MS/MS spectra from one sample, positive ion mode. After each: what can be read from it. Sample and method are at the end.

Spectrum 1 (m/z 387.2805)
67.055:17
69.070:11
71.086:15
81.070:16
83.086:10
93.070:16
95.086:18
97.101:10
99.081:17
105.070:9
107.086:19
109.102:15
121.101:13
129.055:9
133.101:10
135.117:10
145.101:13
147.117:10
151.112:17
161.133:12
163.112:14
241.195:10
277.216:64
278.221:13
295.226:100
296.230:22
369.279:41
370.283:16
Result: Low-mass fragments fit 161.133 C12H17+, 147.117 C11H15+, 145.101 C11H13+, 135.117 C10H15+, 133.101 C10H13+, 121.101 C9H13+, 109.102 C8H13+, 107.086 C8H11+, 105.070 C8H9+, 97.101 C7H13+, 95.086 C7H11+, 93.070 C7H9+, 83.086 C6H11+, 81.070 C6H9+, 71.086 C5H11+, 69.070 C5H9+, 67.055 C5H7+. No confident formula. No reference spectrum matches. Retention time: 238 s.

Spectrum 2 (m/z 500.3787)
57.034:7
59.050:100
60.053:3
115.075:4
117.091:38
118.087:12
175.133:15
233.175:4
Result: Likely PPG (8), CC(O)COC(C)COC(C)COC(C)COC(C)COC(C)COC(C)COC(C)CO (C24H50O9, [M+NH4]+). Class: Organooxygen compounds. Retention time: 238 s.
Fragment ions: 57.034 C3H5O+; 59.050 C3H7O+; 117.091 C6H13O2+; 175.133 C9H19O3+; 233.175 C12H25O4+
Possible structures for C24H50O9 [M+NH4]+ (probability): PPG (8), CC(O)COC(C)COC(C)COC(C)COC(C)COC(C)COC(C)COC(C)CO (72%); CC(O)COC(C)COC(C)COC(C)COCC(C)OCC(C)OCC(C)OCC(C)O (6%); not listed (22%)

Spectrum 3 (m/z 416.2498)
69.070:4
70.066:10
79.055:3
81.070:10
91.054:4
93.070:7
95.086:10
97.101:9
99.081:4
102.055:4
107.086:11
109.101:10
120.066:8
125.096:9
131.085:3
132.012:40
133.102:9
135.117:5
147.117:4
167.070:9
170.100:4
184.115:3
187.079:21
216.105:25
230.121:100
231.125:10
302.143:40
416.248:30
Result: Low-mass fragments fit 133.102 C10H13+, 120.066 C4H10NO3+, 109.101 C8H13+, 107.086 C8H11+, 97.101 C7H13+, 95.086 C7H11+, 93.070 C7H9+, 81.070 C6H9+, 70.066 C4H8N+. No confident formula. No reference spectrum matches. Retention time: 236 s.

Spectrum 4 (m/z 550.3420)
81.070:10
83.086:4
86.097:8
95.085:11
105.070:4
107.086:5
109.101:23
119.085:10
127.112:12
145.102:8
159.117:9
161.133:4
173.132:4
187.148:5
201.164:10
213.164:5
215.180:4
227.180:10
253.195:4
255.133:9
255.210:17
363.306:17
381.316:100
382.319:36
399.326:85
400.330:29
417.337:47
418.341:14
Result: Likely formula C27H48O8S ([M+NH4]+, ion C27H52NO8S+). Retention time: 232 s.

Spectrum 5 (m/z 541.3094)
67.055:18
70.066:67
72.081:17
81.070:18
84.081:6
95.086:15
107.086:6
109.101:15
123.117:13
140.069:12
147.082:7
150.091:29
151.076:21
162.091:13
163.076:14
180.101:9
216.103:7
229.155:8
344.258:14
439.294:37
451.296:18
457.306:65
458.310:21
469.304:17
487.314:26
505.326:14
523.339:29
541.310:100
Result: Low-mass fragments fit 123.117 C9H15+, 109.101 C8H13+, 107.086 C8H11+, 95.086 C7H11+, 84.081 C5H10N+, 81.070 C6H9+, 72.081 C4H10N+, 70.066 C4H8N+, 67.055 C5H7+. No confident formula. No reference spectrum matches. Retention time: 229 s.

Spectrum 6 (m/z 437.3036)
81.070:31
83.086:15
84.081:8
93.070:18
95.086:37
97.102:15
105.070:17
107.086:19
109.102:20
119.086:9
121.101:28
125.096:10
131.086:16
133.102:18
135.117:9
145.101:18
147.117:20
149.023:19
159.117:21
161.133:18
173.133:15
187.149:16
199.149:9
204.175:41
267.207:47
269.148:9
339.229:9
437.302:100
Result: Low-mass fragments fit 173.133 C13H17+, 161.133 C12H17+, 159.117 C12H15+, 147.117 C11H15+, 145.101 C11H13+, 135.117 C10H15+, 133.102 C10H13+, 131.086 C10H11+, 121.101 C9H13+, 119.086 C9H11+, 109.102 C8H13+, 107.086 C8H11+, 105.070 C8H9+, 97.102 C7H13+, 95.086 C7H11+, 93.070 C7H9+, 84.081 C5H10N+, 83.086 C6H11+, 81.070 C6H9+. Candidate ion formulas, none certain: C24H41N2O5+ 0.26. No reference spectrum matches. Retention time: 234 s.

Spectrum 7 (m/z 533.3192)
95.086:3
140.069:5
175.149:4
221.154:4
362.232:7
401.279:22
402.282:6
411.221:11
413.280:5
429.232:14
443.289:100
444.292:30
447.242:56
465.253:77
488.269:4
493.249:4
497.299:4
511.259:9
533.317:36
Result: Ion formula probably C27H46N2NaO7+. Another ion of the same compound would help confirm this. Retention time: 234 s.

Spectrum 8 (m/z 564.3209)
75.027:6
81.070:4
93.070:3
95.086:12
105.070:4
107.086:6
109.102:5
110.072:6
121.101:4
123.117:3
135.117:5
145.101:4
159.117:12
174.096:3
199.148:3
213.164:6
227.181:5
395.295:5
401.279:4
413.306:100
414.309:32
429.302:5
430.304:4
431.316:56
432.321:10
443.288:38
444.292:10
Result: Ion formula probably C27H50NO9S+. Retention time: 232 s.

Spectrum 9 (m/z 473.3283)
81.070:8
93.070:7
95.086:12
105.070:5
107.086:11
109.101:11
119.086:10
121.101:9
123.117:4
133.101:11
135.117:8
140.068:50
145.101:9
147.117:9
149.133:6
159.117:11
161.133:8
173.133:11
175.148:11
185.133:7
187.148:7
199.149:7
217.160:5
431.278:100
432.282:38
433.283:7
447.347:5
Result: Likely formula C29H44O5 ([M+H]+, ion C29H45O5+). Retention time: 234 s.
Fragment ions: 81.070 C6H9+; 93.070 C7H9+; 95.086 C7H11+; 105.070 C8H9+; 107.086 C8H11+; 109.101 C8H13+; 119.086 C9H11+; 121.101 C9H13+; 123.117 C9H15+; 133.101 C10H13+; 135.117 C10H15+; 145.101 C11H13+; 147.117 C11H15+; 149.133 C11H17+; 159.117 C12H15+; 161.133 C12H17+; 173.133 C13H17+; 175.148 C13H19+; 185.133 C14H17+; 187.148 C14H19+; 199.149 C15H19+; 217.160 C15H21O+; 431.278 C26H39O5+ (loss of C3H6)

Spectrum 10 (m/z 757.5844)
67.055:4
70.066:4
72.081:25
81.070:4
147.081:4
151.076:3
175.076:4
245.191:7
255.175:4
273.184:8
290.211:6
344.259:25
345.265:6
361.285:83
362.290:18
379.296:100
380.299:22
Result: Ion formula probably C44H77N4O6+. Retention time: 237 s.
Fragment ions: 67.055 C5H7+; 72.081 C4H10N+; 81.070 C6H9+; 147.081 C10H11O+; 175.076 C11H11O2+; 245.191 C17H25O+; 273.184 C18H25O2+; 290.211 C18H28NO2+; 344.259 C22H34NO2+; 361.285 C22H37N2O2+; 379.296 C22H39N2O3+

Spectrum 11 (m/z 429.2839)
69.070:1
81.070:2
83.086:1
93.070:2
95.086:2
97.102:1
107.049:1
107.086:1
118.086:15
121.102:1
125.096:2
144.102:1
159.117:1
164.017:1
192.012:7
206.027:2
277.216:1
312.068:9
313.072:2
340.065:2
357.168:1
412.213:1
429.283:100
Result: Ion formula probably C21H42NaO7+. Another ion of the same compound would help confirm this. Retention time: 230 s.

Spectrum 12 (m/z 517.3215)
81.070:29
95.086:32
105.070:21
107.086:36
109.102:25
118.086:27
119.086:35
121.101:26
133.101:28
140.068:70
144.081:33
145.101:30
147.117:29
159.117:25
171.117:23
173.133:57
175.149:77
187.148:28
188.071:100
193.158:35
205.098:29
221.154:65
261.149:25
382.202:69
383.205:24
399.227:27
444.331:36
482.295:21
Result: Low-mass fragments fit 173.133 C13H17+, 171.117 C13H15+, 159.117 C12H15+, 147.117 C11H15+, 145.101 C11H13+, 144.081 C10H10N+, 133.101 C10H13+, 121.101 C9H13+, 119.086 C9H11+, 118.086 C5H12NO2+, 109.102 C8H13+, 107.086 C8H11+, 105.070 C8H9+, 95.086 C7H11+, 81.070 C6H9+. No confident formula. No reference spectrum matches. Retention time: 235 s.

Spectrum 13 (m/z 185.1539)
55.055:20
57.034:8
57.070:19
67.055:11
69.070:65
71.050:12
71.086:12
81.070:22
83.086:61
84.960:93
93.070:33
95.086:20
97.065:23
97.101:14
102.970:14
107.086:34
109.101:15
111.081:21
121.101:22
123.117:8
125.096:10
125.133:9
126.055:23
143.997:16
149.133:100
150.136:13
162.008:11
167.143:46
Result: Likely delta-Undecalactone, CCCCCCC1CCCC(=O)O1 or a close isomer (C11H20O2, [M+H]+). Retention time: 232 s.
Fragment ions: 55.055 C4H7+; 57.034 C3H5O+; 57.070 C4H9+; 67.055 C5H7+; 69.070 C5H9+; 71.050 C4H7O+; 71.086 C5H11+; 81.070 C6H9+; 83.086 C6H11+; 93.070 C7H9+ (loss of C4H12O2); 95.086 C7H11+ (loss of C4H10O2); 97.065 C6H9O+ (loss of C5H12O); 97.101 C7H13+ (loss of C4H8O2); 107.086 C8H11+ (loss of C3H10O2); 109.101 C8H13+ (loss of C3H8O2); 111.081 C7H11O+ (loss of C4H10O); 121.101 C9H13+ (loss of C2H8O2); 123.117 C9H15+ (loss of C2H6O2); 125.096 C8H13O+ (loss of C3H8O); 125.133 C9H17+ (loss of C2H4O2); 149.133 C11H17+ (loss of 2 H2O); 167.143 C11H19O+ (loss of H2O)
Possible structures (probability): delta-Undecalactone, CCCCCCC1CCCC(=O)O1 as [M+H]+ (16%); 11-hydroxyundecanoic acid, O=C(O)CCCCCCCCCCO as [M+H-H2O]+ (6%); CCCCCCC1(C)CCC(=O)O1 as [M+H]+ (4%); not listed (74%)

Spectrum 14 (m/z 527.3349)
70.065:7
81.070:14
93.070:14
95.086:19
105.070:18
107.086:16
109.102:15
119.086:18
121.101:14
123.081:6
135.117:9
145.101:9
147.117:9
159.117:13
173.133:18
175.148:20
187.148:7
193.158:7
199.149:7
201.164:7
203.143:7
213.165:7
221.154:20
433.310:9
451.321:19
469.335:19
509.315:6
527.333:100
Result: Likely formula C27H46N2O8 ([M+H]+, ion C27H47N2O8+). A better scan would help confirm this. Retention time: 233 s.
Fragment ions: 70.065 C4H8N+; 81.070 C6H9+; 93.070 C7H9+; 95.086 C7H11+; 105.070 C8H9+; 107.086 C8H11+; 109.102 C8H13+; 119.086 C9H11+; 121.101 C9H13+; 123.081 C8H11O+; 135.117 C10H15+; 145.101 C11H13+; 147.117 C11H15+; 159.117 C12H15+; 173.133 C13H17+; 175.148 C13H19+; 187.148 C14H19+; 193.158 C13H21O+; 199.149 C15H19+; 201.164 C15H21+; 203.143 C14H19O+; 213.165 C16H21+; 221.154 C14H21O2+; 527.333 precursor

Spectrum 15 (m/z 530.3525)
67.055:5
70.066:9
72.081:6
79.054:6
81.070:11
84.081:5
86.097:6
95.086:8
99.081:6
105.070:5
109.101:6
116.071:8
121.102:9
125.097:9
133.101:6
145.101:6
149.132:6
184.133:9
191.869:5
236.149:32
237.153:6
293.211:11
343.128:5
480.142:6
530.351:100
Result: Low-mass fragments fit 149.132 C11H17+, 145.101 C11H13+, 133.101 C10H13+, 125.097 C8H13O+, 121.102 C9H13+, 116.071 C5H10NO2+, 109.101 C8H13+, 105.070 C8H9+, 95.086 C7H11+, 86.097 C5H12N+, 84.081 C5H10N+, 81.070 C6H9+, 79.054 C6H7+, 72.081 C4H10N+, 70.066 C4H8N+, 67.055 C5H7+. Candidate ion formulas, none certain: C28H52NO6S+ 0.35. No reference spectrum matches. Retention time: 228 s.

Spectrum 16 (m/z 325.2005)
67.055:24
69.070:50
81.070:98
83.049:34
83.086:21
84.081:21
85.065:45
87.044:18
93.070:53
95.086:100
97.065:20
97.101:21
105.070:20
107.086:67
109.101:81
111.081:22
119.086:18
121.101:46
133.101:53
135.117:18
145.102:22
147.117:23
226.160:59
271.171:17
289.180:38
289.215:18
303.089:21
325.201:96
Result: Precursor loses 2 H2O to 289.180. Low-mass fragments fit 147.117 C11H15+, 145.102 C11H13+, 135.117 C10H15+, 133.101 C10H13+, 121.101 C9H13+, 119.086 C9H11+, 109.101 C8H13+, 107.086 C8H11+, 105.070 C8H9+, 97.101 C7H13+, 95.086 C7H11+, 93.070 C7H9+, 87.044 C4H7O2+, 85.065 C5H9O+, 84.081 C5H10N+, 83.086 C6H11+, 81.070 C6H9+, 69.070 C5H9+, 67.055 C5H7+. No confident formula. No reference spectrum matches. Retention time: 228 s.

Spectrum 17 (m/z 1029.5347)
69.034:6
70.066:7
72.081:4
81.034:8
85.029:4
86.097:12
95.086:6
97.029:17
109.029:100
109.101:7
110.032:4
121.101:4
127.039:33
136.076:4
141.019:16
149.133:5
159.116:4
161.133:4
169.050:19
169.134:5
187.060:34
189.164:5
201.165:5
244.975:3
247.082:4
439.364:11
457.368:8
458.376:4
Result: Low-mass fragments fit 149.133 C11H17+, 109.101 C8H13+, 97.029 C5H5O2+, 95.086 C7H11+, 86.097 C5H12N+, 81.034 C5H5O+, 70.066 C4H8N+, 69.034 C4H5O+. No confident formula. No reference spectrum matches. Retention time: 230 s.

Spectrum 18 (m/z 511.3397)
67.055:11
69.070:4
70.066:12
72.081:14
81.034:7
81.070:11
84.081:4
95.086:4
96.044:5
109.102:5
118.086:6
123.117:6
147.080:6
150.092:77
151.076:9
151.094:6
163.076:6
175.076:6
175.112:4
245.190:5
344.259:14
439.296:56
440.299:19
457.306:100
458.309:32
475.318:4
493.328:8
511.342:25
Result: Likely formula C27H46N2O7 ([M+H]+, ion C27H47N2O7+). A better scan would help confirm this. Retention time: 233 s.
Fragment ions: 67.055 C5H7+; 70.066 C4H8N+; 72.081 C4H10N+; 81.034 C5H5O+; 81.070 C6H9+; 95.086 C7H11+; 96.044 C5H6NO+; 109.102 C8H13+; 118.086 C5H12NO2+; 123.117 C9H15+; 147.080 C10H11O+; 150.092 C9H12NO+; 151.076 C9H11O2+; 163.076 C10H11O2+; 175.076 C11H11O2+; 175.112 C12H15O+; 245.190 C17H25O+; 344.259 C22H34NO2+; 439.296 C27H39N2O3+ (loss of H8O4); 457.306 C27H41N2O4+ (loss of 3 H2O); 493.328 C27H45N2O6+ (loss of H2O); 511.342 precursor

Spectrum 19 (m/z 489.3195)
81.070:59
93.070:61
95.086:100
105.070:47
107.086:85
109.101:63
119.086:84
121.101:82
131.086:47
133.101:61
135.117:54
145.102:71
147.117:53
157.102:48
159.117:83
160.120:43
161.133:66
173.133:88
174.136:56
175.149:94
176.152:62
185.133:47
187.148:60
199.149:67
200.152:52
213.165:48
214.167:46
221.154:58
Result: Ion formula probably C29H45O6+. A better scan would help confirm this. Retention time: 231 s.
Fragment ions: 81.070 C6H9+; 93.070 C7H9+; 95.086 C7H11+; 105.070 C8H9+; 107.086 C8H11+; 109.101 C8H13+; 119.086 C9H11+; 121.101 C9H13+; 131.086 C10H11+; 133.101 C10H13+; 135.117 C10H15+; 145.102 C11H13+; 147.117 C11H15+; 157.102 C12H13+; 159.117 C12H15+; 161.133 C12H17+; 173.133 C13H17+; 175.149 C13H19+; 185.133 C14H17+; 187.148 C14H19+; 199.149 C15H19+; 213.165 C16H21+; 221.154 C14H21O2+
Possible structures for C29H44O6 [M+H]+ (probability): CC1(C)CCC2(C(=O)O)CCC3=C(CCC4C3(C)CCC3C4(C)CC(O)C(O)C3(C)C(=O)O)C2C1 (27%); not listed (73%)

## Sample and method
Organism or sample type: Mus musculus
Acquired on: Q Exactive
Method: C18 UHPLC, Q Exactive, positive mode
Strain: C57BL/6N
Material: feces
Data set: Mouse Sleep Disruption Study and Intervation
Tags: Sleep Disruption
